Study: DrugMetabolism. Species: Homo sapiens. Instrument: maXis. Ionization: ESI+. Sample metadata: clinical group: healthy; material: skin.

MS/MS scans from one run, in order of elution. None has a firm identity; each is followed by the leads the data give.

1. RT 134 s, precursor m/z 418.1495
151.0377|23[C8H7O3+]  152.0392|9  153.0534|8[C8H9O3+]  185.0740|9  234.0454|6  235.0954|6[C13H15O4+]  254.1105|11  285.0804|7  303.0843|100[C16H15O6+]  304.0889|8
Result: Ion formula probably C21H24NO8+.

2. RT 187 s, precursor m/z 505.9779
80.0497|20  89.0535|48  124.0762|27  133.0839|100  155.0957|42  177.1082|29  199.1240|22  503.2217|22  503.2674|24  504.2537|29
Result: Low-mass fragments fit 80.0497 C5H6N+. No confident formula. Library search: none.

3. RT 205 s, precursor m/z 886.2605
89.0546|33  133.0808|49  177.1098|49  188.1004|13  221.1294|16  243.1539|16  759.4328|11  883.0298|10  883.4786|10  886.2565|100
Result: No confident formula. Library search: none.

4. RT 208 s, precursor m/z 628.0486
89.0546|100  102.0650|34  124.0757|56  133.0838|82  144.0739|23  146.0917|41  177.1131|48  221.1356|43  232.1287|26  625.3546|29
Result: No confident formula. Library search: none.

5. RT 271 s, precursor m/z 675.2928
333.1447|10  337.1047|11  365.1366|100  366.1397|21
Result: Formula candidates: C42H43O8+ (88% of fragment height). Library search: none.

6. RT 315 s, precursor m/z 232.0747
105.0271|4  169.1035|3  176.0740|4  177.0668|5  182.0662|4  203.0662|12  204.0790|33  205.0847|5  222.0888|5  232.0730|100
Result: Ion formula probably C16H10NO+. Another ion of the same compound would help confirm this.

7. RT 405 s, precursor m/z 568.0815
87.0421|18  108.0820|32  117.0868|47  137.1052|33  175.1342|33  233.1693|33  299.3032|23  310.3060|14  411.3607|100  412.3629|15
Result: Low-mass fragments fit 108.0820 C7H10N+, 87.0421 C4H7O2+. No confident formula. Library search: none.
